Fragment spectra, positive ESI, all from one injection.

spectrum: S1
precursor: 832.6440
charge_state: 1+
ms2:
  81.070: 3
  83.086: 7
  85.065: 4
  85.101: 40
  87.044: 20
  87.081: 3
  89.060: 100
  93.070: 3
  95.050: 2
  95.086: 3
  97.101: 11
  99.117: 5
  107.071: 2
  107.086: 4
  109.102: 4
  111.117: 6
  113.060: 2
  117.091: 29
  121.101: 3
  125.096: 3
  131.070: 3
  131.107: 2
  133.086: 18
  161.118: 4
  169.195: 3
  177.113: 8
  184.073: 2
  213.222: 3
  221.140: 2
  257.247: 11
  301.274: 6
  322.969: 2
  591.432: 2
Small ions: 117.091 C6H13O2+, 111.117 C8H15+, 97.101 C7H13+, 89.060 C4H9O2+, 87.044 C4H7O2+, 85.101 C6H13+, 83.086 C6H11+. Retention 7.3 min.

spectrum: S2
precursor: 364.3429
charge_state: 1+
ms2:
  83.086: 3
  85.101: 17  # C6H13+
  89.060: 100
  97.101: 2
  107.070: 5  # C4H11O3+
  133.086: 22
  151.097: 44  # C6H15O4+
  347.316: 16  # C20H43O4+ (loss of NH3)
[M+NH4]+ of C20H42O4; a weak lead is 2-[2-(2-tetradecoxyethoxy)ethoxy]ethanol, CCCCCCCCCCCCCCOCCOCCOCCO or something close to it. Likely class: Organooxygen compounds. Estimated probability 0.61. Retention 7.3 min.
Structure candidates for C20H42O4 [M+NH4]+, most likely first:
- 2-[2-(2-tetradecoxyethoxy)ethoxy]ethanol, CCCCCCCCCCCCCCOCCOCCOCCO: 0.61
- other: 0.39

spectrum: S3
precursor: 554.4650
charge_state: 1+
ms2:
  83.086: 4  # C6H11+
  85.101: 36  # C6H13+
  87.044: 7  # C4H7O2+
  87.081: 3
  89.060: 100
  97.101: 6  # C7H13+
  99.117: 5  # C7H15+
  107.070: 2
  111.117: 4  # C8H15+
  113.133: 3
  117.091: 6  # C6H13O2+
  131.107: 12  # C7H15O2+
  133.086: 6
  169.196: 2
  177.112: 11
  213.222: 2
  235.154: 2
  257.248: 22  # C16H33O2+
  301.274: 3
Likely formula C29H60O8 ([M+NH4]+, ion C29H64NO8+). Likely class: Organooxygen compounds. Estimated probability 0.99. Retention 7.3 min.
Structure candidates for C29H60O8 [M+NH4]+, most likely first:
- CCCCCCCCCCCCOCCOCCOCCOCCOCCOCCOCCOC(C)C: 0.30
- CCCCCCCCCCCCOCCOCCOCCOCCOCCOCCOCCOCCC (in silico): 0.06
- other: 0.64

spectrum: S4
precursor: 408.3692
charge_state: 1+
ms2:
  83.086: 2
  85.101: 19  # C6H13+
  89.060: 100
  97.101: 3
  107.071: 6  # C4H11O3+
  133.086: 42
  151.097: 7  # C6H15O4+
  177.112: 7
  195.123: 36  # C8H19O5+
  391.342: 30  # C22H47O5+ (loss of NH3)
[M+NH4]+ of C22H46O5; a weak lead is 2-[2-[2-(2-tetradecoxyethoxy)ethoxy]ethoxy]ethanol, CCCCCCCCCCCCCCOCCOCCOCCOCCO or something close to it. Likely class: Organooxygen compounds. Estimated probability 0.68. Retention 7.4 min.
Structure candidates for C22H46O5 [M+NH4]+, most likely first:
- 2-[2-[2-(2-tetradecoxyethoxy)ethoxy]ethoxy]ethanol, CCCCCCCCCCCCCCOCCOCCOCCOCCO: 0.68
- other: 0.32

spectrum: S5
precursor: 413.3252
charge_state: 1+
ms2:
  81.070: 10  # C6H9+
  93.070: 10  # C7H9+
  93.860: 2
  95.086: 14  # C7H11+
  105.070: 5  # C8H9+
  107.086: 11  # C8H11+
  109.101: 10  # C8H13+
  119.086: 5  # C9H11+
  121.101: 8
  125.096: 4
  133.102: 5
  135.117: 9  # C10H15+
  145.102: 4  # C11H13+
  147.118: 4  # C11H15+
  149.133: 6  # C11H17+
  157.102: 4
  159.117: 4  # C12H15+
  161.133: 3  # C12H17+
  165.107: 3
  169.101: 3
  175.148: 3  # C13H19+
  199.150: 4
  213.165: 5
  413.325: 100  # precursor
[M+Na]+ of C22H46O5; a weak lead is 2-[2-[2-(2-tetradecoxyethoxy)ethoxy]ethoxy]ethanol, CCCCCCCCCCCCCCOCCOCCOCCOCCO or something close to it. Likely class: Organooxygen compounds. This ion alone may not settle the call. Estimated probability 0.63. Retention 7.4 min.

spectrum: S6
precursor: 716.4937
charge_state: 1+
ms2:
  79.054: 17  # C6H7+
  81.070: 47  # C6H9+
  83.086: 58  # C6H11+
  85.101: 9  # C6H13+
  89.060: 12
  91.054: 16  # C7H7+
  93.070: 22  # C7H9+
  95.086: 51  # C7H11+
  97.065: 9  # C6H9O+
  97.101: 63  # C7H13+
  107.086: 30  # C8H11+
  109.101: 33  # C8H13+
  111.080: 32  # C7H11O+
  121.101: 14
  123.117: 11  # C9H15+
  125.096: 82
  133.101: 11
  135.117: 11  # C10H15+
  139.075: 11  # C8H11O2+
  153.092: 12  # C9H13O2+
  157.086: 19  # C8H13O3+
  171.102: 12  # C9H15O3+
  173.118: 9  # C9H17O3+
  175.097: 43  # C8H15O4+
  189.112: 45  # C9H17O4+
  213.112: 79  # C11H17O4+
  227.128: 100  # C12H19O4+
  263.236: 10
  311.294: 9  # C20H39O2+
  383.206: 24  # C20H31O7+
  401.218: 52  # C20H33O8+
  493.353: 15  # C29H49O6+
  507.368: 17  # C30H51O6+
  511.363: 14  # C29H51O7+
  525.377: 10
  663.448: 17  # C38H63O9+ (loss of 2 H2O + NH3)
Likely formula C38H66O11 ([M+NH4]+, ion C38H70NO11+). Estimated probability 0.89. Retention 7.4 min.

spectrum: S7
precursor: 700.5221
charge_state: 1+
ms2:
  79.055: 11  # C6H7+
  81.070: 18  # C6H9+
  83.086: 17  # C6H11+
  85.065: 8  # C5H9O+
  85.101: 49  # C6H13+
  87.044: 25  # C4H7O2+
  89.060: 100  # C4H9O2+
  93.070: 11  # C7H9+
  95.086: 27  # C7H11+
  97.101: 23  # C7H13+
  107.085: 10  # C8H11+
  109.101: 20  # C8H13+
  111.081: 8  # C7H11O+
  111.117: 7  # C8H15+
  115.112: 7  # C7H15O+
  117.091: 20  # C6H13O2+
  119.086: 6  # C9H11+
  121.101: 6
  123.117: 7  # C9H15+
  125.096: 17
  131.106: 6  # C7H15O2+
  133.086: 24
  133.102: 8
  135.117: 8  # C10H15+
  153.091: 6  # C9H13O2+
  173.154: 9  # C10H21O2+
  175.096: 7  # C8H15O4+
  177.112: 9  # C8H17O4+
  189.112: 13  # C9H17O4+
  213.112: 14  # C11H17O4+
  227.128: 21  # C12H19O4+
  257.248: 10  # C16H33O2+
  301.274: 8  # C18H37O3+
  311.295: 30  # C20H39O2+
  312.298: 9
  385.223: 8  # C20H33O7+
Likely formula C35H70O12 ([M+NH4]+, ion C35H74NO12+). This scan alone may not settle the call. Estimated probability 0.80. Retention 7.4 min.

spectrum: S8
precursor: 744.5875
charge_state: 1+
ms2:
  83.086: 6  # C6H11+
  85.101: 50  # C6H13+
  87.044: 14  # C4H7O2+
  87.081: 3
  89.060: 100  # C4H9O2+
  97.101: 13  # C7H13+
  99.117: 7  # C7H15+
  111.117: 7  # C8H15+
  113.133: 3
  117.091: 30  # C6H13O2+
  129.091: 3
  131.070: 2
  131.107: 4
  133.086: 23
  135.102: 2
  161.117: 5  # C8H17O3+
  169.195: 3
  175.133: 3
  177.112: 11  # C8H17O4+
  213.222: 6  # C14H29O+
  221.139: 3
  227.129: 2
  257.248: 15  # C16H33O2+
  301.274: 13  # C18H37O3+
[M+NH4]+ of C38H78O12; a weak lead is CCCCCCCCCCCCCCCCOCCOCCOCCOCCOCCOCCOCCOCCOCCOCCOCCO or something close to it. Likely class: Organooxygen compounds. Estimated probability 0.52. Retention 7.4 min.

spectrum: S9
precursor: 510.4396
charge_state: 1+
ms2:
  81.070: 2
  83.086: 10  # C6H11+
  85.065: 3
  85.101: 100  # C6H13+
  87.044: 13  # C4H7O2+
  87.081: 9  # C5H11O+
  89.060: 89
  95.086: 2
  97.101: 20  # C7H13+
  99.117: 14  # C7H15+
  103.075: 4  # C5H11O2+
  109.102: 2
  111.117: 16  # C8H15+
  113.133: 9  # C8H17+
  117.091: 17  # C6H13O2+
  127.148: 3
  129.092: 3
  131.071: 4
  131.107: 2
  133.086: 20
  135.102: 3
  169.195: 10  # C12H25+
  175.133: 9  # C9H19O3+
  177.113: 3
  191.128: 5  # C9H19O4+
  213.222: 15  # C14H29O+
  257.248: 10  # C16H33O2+
  283.176: 4  # C12H27O7+
  301.274: 35
  359.316: 5
  465.381: 4
  493.411: 9  # C27H57O7+ (loss of NH3)
[M+NH4]+ of C27H56O7; a weak lead is CCCCCCCCCCCCCCCOCCOCCOCCOCCOCCOCCO or something close to it. Likely class: Organooxygen compounds. Estimated probability 0.52. Retention 7.4 min.

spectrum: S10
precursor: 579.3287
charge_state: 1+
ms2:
  101.023: 3
  134.984: 3
  145.005: 9  # C5H6O3P+
  152.995: 22  # C3H6O5P+
  162.979: 20  # C4H4O5P+
  180.990: 84  # C4H6O6P+
  188.995: 6  # C6H6O5P+
  191.011: 8  # C6H8O5P+
  199.000: 3
  207.005: 8  # C6H8O6P+
  216.990: 14  # C7H6O6P+
  219.006: 18  # C7H8O6P+
  235.001: 72  # C7H8O7P+
  237.053: 10  # C8H14O6P+
  244.985: 27  # C8H6O7P+
  262.996: 100  # C8H8O8P+
  275.069: 3
  291.063: 3
  293.115: 4
  319.058: 14
  347.125: 2
  375.121: 7
  393.131: 5  # C16H26O9P+
  449.194: 10  # C20H34O9P+
Likely formula C28H51O10P ([M+H]+, ion C28H52O10P+). Estimated probability 0.86. Retention 7.4 min.
Structure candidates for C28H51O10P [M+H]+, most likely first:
- CCCCOC(=O)CC(C(=O)OCCCC)P(=O)(OCCCC)C(CC(=O)OCCCC)C(=O)OCCCC (in silico): 0.18
- other: 0.82

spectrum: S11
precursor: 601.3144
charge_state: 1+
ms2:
  81.070: 2  # C6H9+
  93.070: 2  # C7H9+
  107.086: 1  # C8H11+
  109.101: 2  # C8H13+
  123.005: 2  # C4H4NaO3+
  177.029: 4  # C4H11NaO4P+
  177.857: 1
  179.068: 18  # C8H12NaO3+
  183.102: 2  # C10H15O3+
  213.029: 6  # C7H11NaO4P+
  215.045: 3  # C7H13NaO4P+
  241.027: 2
  259.035: 29  # C8H13NaO6P+
  315.097: 36  # C12H21NaO6P+
  317.173: 2
  369.109: 3  # C15H23NaO7P+
  397.175: 3  # C18H31NaO6P+
  425.171: 3  # C19H31NaO7P+
  443.182: 6  # C19H33NaO8P+
  471.178: 5
  499.245: 23
  501.259: 4  # C23H43NaO8P+
  527.240: 16  # C24H41NaO9P+ (loss of C4H10O)
  530.988: 2
  545.251: 9  # C24H43NaO10P+ (loss of C4H8)
  601.312: 100  # precursor
Best ion formula, uncertain: C28H51NaO10P+. This scan alone may not settle the call. Estimated probability 0.70. Retention 7.4 min.

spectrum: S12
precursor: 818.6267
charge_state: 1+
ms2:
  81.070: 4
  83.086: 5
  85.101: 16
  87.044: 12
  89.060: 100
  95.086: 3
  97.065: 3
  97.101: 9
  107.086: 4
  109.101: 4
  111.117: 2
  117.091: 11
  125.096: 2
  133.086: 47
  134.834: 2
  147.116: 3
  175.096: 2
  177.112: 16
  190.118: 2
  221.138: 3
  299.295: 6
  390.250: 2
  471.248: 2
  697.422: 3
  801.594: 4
Small ions: 117.091 C6H13O2+, 97.101 C7H13+, 89.060 C4H9O2+, 87.044 C4H7O2+, 85.101 C6H13+, 83.086 C6H11+. Retention 7.4 min.

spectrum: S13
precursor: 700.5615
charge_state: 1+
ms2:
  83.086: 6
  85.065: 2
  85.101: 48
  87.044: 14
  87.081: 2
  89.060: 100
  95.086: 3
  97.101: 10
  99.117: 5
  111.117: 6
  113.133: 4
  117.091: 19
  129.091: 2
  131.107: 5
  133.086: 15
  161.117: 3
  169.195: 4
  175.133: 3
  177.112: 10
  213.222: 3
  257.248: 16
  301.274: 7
Small ions: 117.091 C6H13O2+, 111.117 C8H15+, 99.117 C7H15+, 97.101 C7H13+, 89.060 C4H9O2+, 87.044 C4H7O2+, 85.101 C6H13+, 83.086 C6H11+. Retention 7.5 min.

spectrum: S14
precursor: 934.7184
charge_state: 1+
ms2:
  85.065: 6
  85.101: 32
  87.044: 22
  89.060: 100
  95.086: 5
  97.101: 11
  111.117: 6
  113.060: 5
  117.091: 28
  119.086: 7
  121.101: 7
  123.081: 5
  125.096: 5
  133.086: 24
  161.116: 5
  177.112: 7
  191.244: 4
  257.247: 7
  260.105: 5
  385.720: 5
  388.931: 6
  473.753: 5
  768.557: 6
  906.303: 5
Small ions: 119.086 C9H11+, 117.091 C6H13O2+, 111.117 C8H15+, 97.101 C7H13+, 89.060 C4H9O2+, 87.044 C4H7O2+, 85.101 C6H13+, 85.065 C5H9O+. Retention 7.5 min.

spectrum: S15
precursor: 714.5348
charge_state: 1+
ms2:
  79.055: 4
  81.070: 13  # C6H9+
  83.086: 7  # C6H11+
  85.065: 3
  87.044: 3
  89.060: 8  # C4H9O2+
  91.054: 4  # C7H7+
  93.070: 7  # C7H9+
  95.086: 10  # C7H11+
  97.065: 3
  97.101: 13  # C7H13+
  105.070: 5  # C8H9+
  107.086: 6  # C8H11+
  109.065: 3
  109.101: 18  # C8H13+
  119.086: 6  # C9H11+
  121.101: 5
  123.080: 3
  125.096: 17
  133.086: 6
  137.096: 3
  145.101: 4
  147.117: 3
  151.112: 3
  153.092: 3
  155.107: 3
  173.118: 3
  189.113: 10  # C9H17O4+
  227.128: 24  # C12H19O4+
  229.144: 3
  283.264: 100  # C18H35O2+
  399.239: 14
  489.357: 4
  491.374: 8
  507.367: 6
  661.465: 6
[M+NH4]+ of C36H72O12; a weak lead is CCCCCCCCCCCCCCCC(=O)OCCOCCOCCOCCOCCOCCOCCOCCOCCOCCO or something close to it. This scan alone may not settle the call. Estimated probability 0.59. Retention 7.5 min.
Structure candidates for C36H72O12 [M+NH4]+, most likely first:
- CCCCCCCCCCCCCCCC(=O)OCCOCCOCCOCCOCCOCCOCCOCCOCCOCCO: 0.59
- other: 0.41

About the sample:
Source given for the study: Homo sapiens
Acquired on: Q Exactive
Preparation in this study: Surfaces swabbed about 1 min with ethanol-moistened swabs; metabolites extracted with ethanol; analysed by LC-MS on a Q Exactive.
This injection: setting: house; extract: ethanol; material: surface swab
Study: Homechem LCMS data
Repository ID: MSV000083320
